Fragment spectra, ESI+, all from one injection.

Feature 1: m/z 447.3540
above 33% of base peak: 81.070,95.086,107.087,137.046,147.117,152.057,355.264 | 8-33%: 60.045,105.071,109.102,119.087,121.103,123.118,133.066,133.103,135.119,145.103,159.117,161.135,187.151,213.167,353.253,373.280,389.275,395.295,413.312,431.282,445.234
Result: By mass alone: 159.117 C12H15+, 147.117 C11H15+, 109.102 C8H13+, 107.087 C8H11+, 105.071 C8H9+, 95.086 C7H11+, 81.070 C6H9+, 60.045 C2H6NO+. RT = 4.3 min

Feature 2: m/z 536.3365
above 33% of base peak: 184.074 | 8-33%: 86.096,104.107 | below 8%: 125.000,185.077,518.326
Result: Tentatively the lipid LPC 18:2;O (C26H50NO8P, [M+H]+). Estimated probability 0.95. RT = 4.3 min.
Assigned peaks: 86.096: C5H12N+; 104.107: C5H14NO+; 184.074: C5H15NO4P+; 518.326: C26H49NO7P+ (loss of H2O)

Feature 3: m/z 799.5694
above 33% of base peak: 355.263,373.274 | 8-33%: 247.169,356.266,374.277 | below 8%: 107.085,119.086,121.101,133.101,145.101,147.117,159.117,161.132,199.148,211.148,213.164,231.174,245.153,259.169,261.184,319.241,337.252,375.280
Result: Ion formula probably C48H79O9+. This ion alone may not settle the call. Estimated probability 0.90. RT = 4.3 min.
Assigned peaks: 107.085: C8H11+; 133.101: C10H13+; 145.101: C11H13+; 147.117: C11H15+; 159.117: C12H15+; 161.132: C12H17+; 199.148: C15H19+; 211.148: C16H19+; 213.164: C16H21+; 245.153: C16H21O2+; 247.169: C16H23O2+; 261.184: C17H25O2+; 337.252: C24H33O+; 355.263: C24H35O2+; 373.274: C24H37O3+

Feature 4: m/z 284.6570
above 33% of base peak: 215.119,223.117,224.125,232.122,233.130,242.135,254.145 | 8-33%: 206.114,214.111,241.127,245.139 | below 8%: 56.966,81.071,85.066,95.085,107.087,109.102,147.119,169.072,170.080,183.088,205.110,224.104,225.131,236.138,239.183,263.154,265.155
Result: By mass alone: 81.071 C6H9+. RT = 4.4 min

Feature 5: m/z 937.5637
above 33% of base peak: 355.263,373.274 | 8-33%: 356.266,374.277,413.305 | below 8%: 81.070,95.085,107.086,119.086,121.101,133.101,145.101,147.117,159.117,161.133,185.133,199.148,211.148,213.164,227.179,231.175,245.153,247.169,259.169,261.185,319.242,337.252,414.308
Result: By mass alone: 159.117 C12H15+, 147.117 C11H15+, 133.101 C10H13+. RT = 4.4 min

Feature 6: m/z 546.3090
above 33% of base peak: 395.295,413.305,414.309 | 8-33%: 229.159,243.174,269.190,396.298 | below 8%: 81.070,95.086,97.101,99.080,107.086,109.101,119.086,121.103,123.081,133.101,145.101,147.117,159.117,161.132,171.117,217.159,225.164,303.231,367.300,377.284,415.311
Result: Ion formula probably C27H48NO8S+. RT = 4.4 min

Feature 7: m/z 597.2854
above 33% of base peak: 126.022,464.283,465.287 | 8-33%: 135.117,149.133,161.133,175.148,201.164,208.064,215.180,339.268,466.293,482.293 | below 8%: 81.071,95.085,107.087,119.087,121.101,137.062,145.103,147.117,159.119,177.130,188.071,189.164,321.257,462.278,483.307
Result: [M+NH4]+ of C26H45NO9S2; probably Taurochenodeoxycholic acid 3-sulfate, CC(CCC(=O)NCCS(=O)(=O)O)C1CCC2C3C(O)CC4CC(OS(=O)(=O)O)CCC4(C)C3CCC12C or a near isomer. Likely class: Steroids and steroid derivatives. Estimated probability 0.90. RT = 4.4 min.
Ranked candidates for C26H45NO9S2 [M+NH4]+: 38% Taurochenodeoxycholic acid 3-sulfate, CC(CCC(=O)NCCS(=O)(=O)O)C1CCC2C3C(O)CC4CC(OS(=O)(=O)O)CCC4(C)C3CCC12C; 12% Taurochenodeoxycholic acid 7-sulfate, CC(CCC(=O)NCCS(=O)(=O)O)C1CCC2C3C(OS(=O)(=O)O)CC4CC(O)CCC4(C)C3CCC12C; 9% taurodeoxycholic acid 3-sulfate, CC(CCC(=O)NCCS(=O)(=O)O)C1CCC2C3CCC4CC(OS(=O)(=O)O)CCC4(C)C3CC(O)C12C; 41% not listed
Assigned peaks: 81.071: C6H9+; 95.085: C7H11+; 107.087: C8H11+; 121.101: C9H13+; 126.022: C2H8NO3S+; 135.117: C10H15+; 147.117: C11H15+; 149.133: C11H17+; 161.133: C12H17+; 175.148: C13H19+; 177.130: C9H21OS+; 188.071: C11H10NO2+; 189.164: C14H21+; 201.164: C15H21+; 208.064: C7H14NO4S+; 215.180: C16H23+; 339.268: C24H35O+

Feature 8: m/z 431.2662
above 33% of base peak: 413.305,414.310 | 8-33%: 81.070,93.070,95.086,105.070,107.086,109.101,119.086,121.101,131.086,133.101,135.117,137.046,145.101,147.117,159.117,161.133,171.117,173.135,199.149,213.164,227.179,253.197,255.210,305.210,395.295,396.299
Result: By mass alone: 171.117 C13H15+, 161.133 C12H17+, 159.117 C12H15+, 147.117 C11H15+, 145.101 C11H13+, 135.117 C10H15+, 133.101 C10H13+, 131.086 C10H11+, 121.101 C9H13+, 119.086 C9H11+, 109.101 C8H13+, 107.086 C8H11+, 105.070 C8H9+, 95.086 C7H11+, 93.070 C7H9+, 81.070 C6H9+. RT = 4.4 min

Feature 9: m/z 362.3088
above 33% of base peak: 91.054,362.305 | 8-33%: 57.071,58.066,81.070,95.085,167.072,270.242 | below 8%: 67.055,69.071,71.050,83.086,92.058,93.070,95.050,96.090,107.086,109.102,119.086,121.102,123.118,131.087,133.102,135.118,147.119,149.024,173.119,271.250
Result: Tentatively C[N+](C)(CCCCCCCCCCCCCC(=O)O)Cc1ccccc1 or a related isomer (C23H40NO2, [M]+). Likely class: Benzene and substituted derivatives. Estimated probability 0.52. RT = 4.4 min.
Ranked candidates for C23H40NO2 [M]+: 44% C[N+](C)(CCCCCCCCCCCCCC(=O)O)Cc1ccccc1; 56% not listed
Assigned peaks: 57.071: C4H9+; 58.066: C3H8N+; 67.055: C5H7+; 69.071: C5H9+; 71.050: C4H7O+; 81.070: C6H9+; 83.086: C6H11+; 91.054: C7H7+; 93.070: C7H9+; 95.050: C6H7O+; 95.085: C7H11+; 107.086: C8H11+; 109.102: C8H13+; 119.086: C9H11+; 121.102: C9H13+; 131.087: C10H11+; 133.102: C10H13+; 270.242: C16H32NO2+ (loss of C7H8); 362.305: C23H40NO2+ (precursor)

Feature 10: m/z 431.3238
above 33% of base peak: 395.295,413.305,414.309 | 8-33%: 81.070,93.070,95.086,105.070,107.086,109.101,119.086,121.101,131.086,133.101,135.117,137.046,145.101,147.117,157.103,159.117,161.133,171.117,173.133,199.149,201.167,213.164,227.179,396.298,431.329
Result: By mass alone: 173.133 C13H17+, 171.117 C13H15+, 161.133 C12H17+, 159.117 C12H15+, 147.117 C11H15+, 145.101 C11H13+, 135.117 C10H15+, 133.101 C10H13+, 131.086 C10H11+, 121.101 C9H13+, 119.086 C9H11+, 109.101 C8H13+, 107.086 C8H11+, 105.070 C8H9+, 95.086 C7H11+, 93.070 C7H9+, 81.070 C6H9+. RT = 4.4 min

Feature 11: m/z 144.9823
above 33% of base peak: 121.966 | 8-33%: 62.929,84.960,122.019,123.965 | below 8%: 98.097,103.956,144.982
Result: Reads as inorganic or metal-containing ion. Estimated probability 0.80. RT = 4.4 min

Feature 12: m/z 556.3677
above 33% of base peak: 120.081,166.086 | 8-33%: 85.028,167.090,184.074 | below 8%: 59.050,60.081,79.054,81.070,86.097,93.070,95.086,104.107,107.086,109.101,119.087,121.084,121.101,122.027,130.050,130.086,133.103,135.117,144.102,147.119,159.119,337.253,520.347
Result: Tentatively Phe-CA, CC(CCC(=O)NC(Cc1ccccc1)C(=O)O)C1CCC2C3C(O)CC4CC(O)CCC4(C)C3CC(O)C12C or a related isomer (C33H49NO6, [M+H]+). A better scan would help confirm this. Estimated probability 0.64. RT = 4.4 min.
Assigned peaks: 60.081: C3H10N+; 79.054: C6H7+; 81.070: C6H9+; 85.028: C4H5O2+; 86.097: C5H12N+; 93.070: C7H9+; 95.086: C7H11+; 104.107: C5H14NO+; 107.086: C8H11+; 109.101: C8H13+; 120.081: C8H10N+; 121.101: C9H13+; 130.050: C5H8NO3+; 130.086: C6H12NO2+; 135.117: C10H15+; 144.102: C7H14NO2+; 166.086: C9H12NO2+; 184.074: C9H12O4+•; 337.253: C24H33O+

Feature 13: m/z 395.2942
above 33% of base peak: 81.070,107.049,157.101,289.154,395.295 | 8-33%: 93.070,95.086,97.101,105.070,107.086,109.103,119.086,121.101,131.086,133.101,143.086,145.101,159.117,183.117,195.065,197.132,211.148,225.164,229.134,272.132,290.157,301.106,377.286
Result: The ion is C27H39O2+. Estimated probability 0.97. RT = 4.5 min.
Ranked candidates for C27H40O3 [M+H-H2O]+: 14% Calcipotriol, C=C1C(=CC=C2CCCC3(C)C2CCC3C(C)C=CC(O)C2CC2)CC(O)CC1O; 86% not listed
Assigned peaks: 81.070: C6H9+; 93.070: C7H9+; 95.086: C7H11+; 97.101: C7H13+; 105.070: C8H9+; 107.049: C7H7O+; 107.086: C8H11+; 119.086: C9H11+; 121.101: C9H13+; 131.086: C10H11+; 133.101: C10H13+; 143.086: C11H11+; 145.101: C11H13+; 157.101: C12H13+; 159.117: C12H15+; 183.117: C14H15+; 197.132: C15H17+; 211.148: C16H19+; 225.164: C17H21+; 377.286: C27H37O+ (loss of H2O); 395.295: C27H39O2+ (precursor)

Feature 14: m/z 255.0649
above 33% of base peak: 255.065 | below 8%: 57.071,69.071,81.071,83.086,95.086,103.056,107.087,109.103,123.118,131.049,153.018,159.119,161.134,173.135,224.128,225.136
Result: Tentatively Chrysin, O=c1cc(-c2ccccc2)oc2cc(O)cc(O)c12 or a related isomer (C15H10O4, [M+H]+). Estimated probability 0.59. RT = 4.5 min.
Ranked candidates for C15H10O4 [M+H]+: 33% Chrysin, O=c1cc(-c2ccccc2)oc2cc(O)cc(O)c12; 4% 6,8-dihydroxy-2-phenylchromen-4-one, O=c1cc(-c2ccccc2)oc2c(O)cc(O)cc12; 3% Primetin, O=c1cc(-c2ccccc2)oc2c(O)ccc(O)c12; 60% not listed
Assigned peaks: 131.049: C9H7O+; 153.018: C7H5O4+; 255.065: C15H11O4+ (precursor)

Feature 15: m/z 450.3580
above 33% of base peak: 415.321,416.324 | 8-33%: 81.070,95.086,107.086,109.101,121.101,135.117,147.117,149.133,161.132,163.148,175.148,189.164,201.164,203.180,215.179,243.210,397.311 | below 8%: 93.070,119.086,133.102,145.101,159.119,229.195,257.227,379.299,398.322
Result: Ion C27H48NO4+, likely [M+NH4]+ of C27H44O4; structure open. Likely class: Steroids and steroid derivatives. Estimated probability 0.81. RT = 4.5 min.
Assigned peaks: 81.070: C6H9+; 93.070: C7H9+; 95.086: C7H11+; 107.086: C8H11+; 109.101: C8H13+; 119.086: C9H11+; 121.101: C9H13+; 133.102: C10H13+; 135.117: C10H15+; 145.101: C11H13+; 147.117: C11H15+; 149.133: C11H17+; 161.132: C12H17+; 163.148: C12H19+; 175.148: C13H19+; 189.164: C14H21+; 201.164: C15H21+; 203.180: C15H23+; 215.179: C16H23+; 229.195: C17H25+; 243.210: C18H27+; 257.227: C19H29+; 379.299: C27H39O+ (loss of H9NO3); 397.311: C27H41O2+ (loss of 2 H2O + NH3); 415.321: C27H43O3+ (loss of H2O + NH3)

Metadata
Organism or sample type: Mus musculus
Instrument: Q-Exactive
Preparation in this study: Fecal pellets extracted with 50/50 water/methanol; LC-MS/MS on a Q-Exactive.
Run details: dose: 8 weeks; cage: 2; latitude and longitude as deposited: 32.84 N, 117.26 W; treatment: intermittent hypoxia (IHH); time: collection 12; extract: 50/50 water/methanol; medium: high-fat diet; genotype: LDLR knockout; setting: In chamber; material: feces
Data set: Mouse Fecal Metabolites
